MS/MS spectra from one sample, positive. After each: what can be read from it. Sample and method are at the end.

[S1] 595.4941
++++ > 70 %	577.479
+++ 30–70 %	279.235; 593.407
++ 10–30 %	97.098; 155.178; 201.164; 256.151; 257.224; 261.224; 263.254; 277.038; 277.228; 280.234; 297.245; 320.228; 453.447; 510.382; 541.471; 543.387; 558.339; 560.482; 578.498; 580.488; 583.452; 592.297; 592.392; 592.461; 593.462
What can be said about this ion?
Ion formula probably C36H67O6+. Retention time: 11.3 min.

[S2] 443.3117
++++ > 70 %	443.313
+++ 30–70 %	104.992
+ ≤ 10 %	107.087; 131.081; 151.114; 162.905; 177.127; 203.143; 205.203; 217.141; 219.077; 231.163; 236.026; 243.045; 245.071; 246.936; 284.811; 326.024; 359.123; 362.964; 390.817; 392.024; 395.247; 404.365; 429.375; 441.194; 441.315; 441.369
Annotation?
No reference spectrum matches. No confident formula. Fragments with one fitting formula: 131.081 C5H11N2O2+, 107.087 C8H11+. Retention time: 12.5 min.

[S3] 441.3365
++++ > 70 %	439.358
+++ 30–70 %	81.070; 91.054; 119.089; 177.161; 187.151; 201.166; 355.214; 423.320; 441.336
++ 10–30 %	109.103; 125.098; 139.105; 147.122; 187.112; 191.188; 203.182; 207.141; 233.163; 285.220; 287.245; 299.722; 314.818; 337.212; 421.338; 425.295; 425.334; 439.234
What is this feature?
Ion formula probably C29H45O3+. Much of the strong signal is not assigned to this ion. Retention time: 7.9 min.

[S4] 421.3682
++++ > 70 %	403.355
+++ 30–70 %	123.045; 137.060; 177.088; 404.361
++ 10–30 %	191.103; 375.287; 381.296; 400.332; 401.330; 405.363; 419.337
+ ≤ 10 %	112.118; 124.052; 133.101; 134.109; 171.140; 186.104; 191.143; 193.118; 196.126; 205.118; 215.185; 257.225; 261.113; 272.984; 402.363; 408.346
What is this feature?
C27H49O3+; most likely C27H48O3 as [M+H]+. No structure assigned. Confidence 0.82. Retention time: 10.5 min.
Fragment ions: m/z 123.045 C7H7O2+ | m/z 133.101 C10H13+ | m/z 137.060 C8H9O2+ | m/z 191.143 C13H19O+ | m/z 403.355 C27H47O2+ loss of H2O

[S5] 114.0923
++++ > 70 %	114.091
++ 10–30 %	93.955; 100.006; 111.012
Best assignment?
Ion formula probably C6H12NO+. This ion alone may not settle the call. Retention time: 12.8 min.

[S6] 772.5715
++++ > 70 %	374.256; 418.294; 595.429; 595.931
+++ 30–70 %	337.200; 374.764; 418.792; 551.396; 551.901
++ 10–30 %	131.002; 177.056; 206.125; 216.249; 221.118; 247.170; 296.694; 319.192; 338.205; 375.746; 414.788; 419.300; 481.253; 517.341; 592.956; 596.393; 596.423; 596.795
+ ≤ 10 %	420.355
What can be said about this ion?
Ion formula probably C44H79NNaO8+. This ion alone may not settle the call. Retention time: 9.2 min.

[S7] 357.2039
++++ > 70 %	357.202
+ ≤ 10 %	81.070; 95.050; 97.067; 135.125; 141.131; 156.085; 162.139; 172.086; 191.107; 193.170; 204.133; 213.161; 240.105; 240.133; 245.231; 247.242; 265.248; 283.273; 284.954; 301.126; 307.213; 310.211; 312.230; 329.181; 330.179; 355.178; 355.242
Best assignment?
Ion formula probably C20H30NaO4+. Retention time: 7.4 min.

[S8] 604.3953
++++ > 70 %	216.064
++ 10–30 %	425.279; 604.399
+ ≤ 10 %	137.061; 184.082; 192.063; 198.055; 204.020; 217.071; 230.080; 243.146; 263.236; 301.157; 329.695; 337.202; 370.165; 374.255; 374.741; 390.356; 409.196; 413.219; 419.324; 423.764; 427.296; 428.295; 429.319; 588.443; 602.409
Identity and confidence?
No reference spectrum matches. Candidate ion formulas, none certain: C31H59NO8P+ (85% of fragment height). Retention time: 9.1 min.

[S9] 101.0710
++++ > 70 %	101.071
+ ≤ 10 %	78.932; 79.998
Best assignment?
Ion formula probably C4H9N2O+. This scan alone may not settle the call. Retention time: 13.6 min.

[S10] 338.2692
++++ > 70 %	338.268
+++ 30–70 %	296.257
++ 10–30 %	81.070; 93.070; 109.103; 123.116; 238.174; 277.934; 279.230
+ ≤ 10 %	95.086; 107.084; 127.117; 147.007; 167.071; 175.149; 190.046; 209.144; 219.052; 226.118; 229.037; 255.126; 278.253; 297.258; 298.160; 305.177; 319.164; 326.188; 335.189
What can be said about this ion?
The ion is C20H36NO3+. Retention time: 8.2 min.

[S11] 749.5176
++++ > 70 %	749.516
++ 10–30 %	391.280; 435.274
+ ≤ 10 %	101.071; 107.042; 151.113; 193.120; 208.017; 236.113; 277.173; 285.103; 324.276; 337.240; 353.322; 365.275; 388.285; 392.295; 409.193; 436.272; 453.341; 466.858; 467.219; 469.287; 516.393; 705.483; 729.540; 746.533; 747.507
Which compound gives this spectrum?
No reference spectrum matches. No confident formula. Fragments with one fitting formula: 151.113 C10H15O+, 101.071 C4H9N2O+. Retention time: 10.5 min.

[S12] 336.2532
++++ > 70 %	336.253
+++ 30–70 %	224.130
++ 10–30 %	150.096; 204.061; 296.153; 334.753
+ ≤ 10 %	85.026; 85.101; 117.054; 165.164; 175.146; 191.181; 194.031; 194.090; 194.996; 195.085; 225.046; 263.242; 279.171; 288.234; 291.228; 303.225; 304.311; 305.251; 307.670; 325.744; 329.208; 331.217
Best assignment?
The ion is C20H34NO3+. Retention time: 9.5 min.

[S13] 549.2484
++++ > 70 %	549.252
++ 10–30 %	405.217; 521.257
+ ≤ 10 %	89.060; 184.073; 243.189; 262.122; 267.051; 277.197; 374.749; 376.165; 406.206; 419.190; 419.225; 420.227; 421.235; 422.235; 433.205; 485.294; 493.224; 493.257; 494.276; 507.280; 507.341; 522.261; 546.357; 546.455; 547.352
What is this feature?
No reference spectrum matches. No confident formula. Precursor loses CO to 521.257. Fragments with one fitting formula: 89.060 C4H9O2+. Retention time: 9.4 min.

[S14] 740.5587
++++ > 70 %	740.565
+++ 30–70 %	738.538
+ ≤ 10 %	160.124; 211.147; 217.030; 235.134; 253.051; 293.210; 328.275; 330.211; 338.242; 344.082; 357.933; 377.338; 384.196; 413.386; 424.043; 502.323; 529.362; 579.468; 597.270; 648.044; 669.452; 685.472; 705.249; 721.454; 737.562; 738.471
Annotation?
Ion formula probably C42H79NO7P+. This scan alone may not settle the call. Retention time: 12.0 min.

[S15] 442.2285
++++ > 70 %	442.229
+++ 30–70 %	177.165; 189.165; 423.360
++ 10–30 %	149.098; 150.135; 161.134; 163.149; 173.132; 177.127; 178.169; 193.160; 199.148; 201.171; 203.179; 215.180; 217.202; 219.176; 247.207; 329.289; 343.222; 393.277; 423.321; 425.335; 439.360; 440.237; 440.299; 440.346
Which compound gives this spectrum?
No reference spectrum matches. No confident formula. Fragments with one fitting formula: 163.149 C12H19+, 161.134 C12H17+. Retention time: 8.0 min.

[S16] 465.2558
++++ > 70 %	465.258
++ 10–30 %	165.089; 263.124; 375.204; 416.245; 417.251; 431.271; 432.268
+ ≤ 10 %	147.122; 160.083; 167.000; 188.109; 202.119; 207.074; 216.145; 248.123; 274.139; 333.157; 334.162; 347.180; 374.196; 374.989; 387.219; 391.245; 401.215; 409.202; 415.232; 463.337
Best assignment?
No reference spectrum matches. No confident formula. Precursor loses H2S to 431.271, CH4S to 417.251. Retention time: 10.9 min.

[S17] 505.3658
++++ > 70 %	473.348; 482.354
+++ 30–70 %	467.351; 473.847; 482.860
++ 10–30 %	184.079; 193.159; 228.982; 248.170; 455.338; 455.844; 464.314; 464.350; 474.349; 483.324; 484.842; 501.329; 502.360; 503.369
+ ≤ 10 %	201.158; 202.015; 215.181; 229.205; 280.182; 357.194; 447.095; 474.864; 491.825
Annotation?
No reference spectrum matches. No confident formula. Retention time: 8.4 min.

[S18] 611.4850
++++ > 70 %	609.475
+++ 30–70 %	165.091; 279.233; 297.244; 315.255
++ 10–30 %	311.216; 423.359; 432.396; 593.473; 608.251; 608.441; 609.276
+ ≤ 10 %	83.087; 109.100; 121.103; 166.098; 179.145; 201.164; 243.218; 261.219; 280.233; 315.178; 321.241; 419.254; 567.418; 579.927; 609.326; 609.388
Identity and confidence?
Ion formula probably C36H67O7+. This scan alone may not settle the call. Retention time: 9.3 min.

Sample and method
Organism: Mus musculus
MS platform: maXis
Preparation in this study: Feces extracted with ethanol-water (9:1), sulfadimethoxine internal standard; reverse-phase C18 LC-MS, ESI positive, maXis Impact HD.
Sample metadata: health: FVB, CD8ko; material: feces; genotype: Cd8a knockout; method: reverse phase C18, ESI positive, maXis Impact HD; strain: FVB; time: 2-4 months; extract: ethanol-water (9:1); treatment: normal chow diet; antibiotics: none
Project: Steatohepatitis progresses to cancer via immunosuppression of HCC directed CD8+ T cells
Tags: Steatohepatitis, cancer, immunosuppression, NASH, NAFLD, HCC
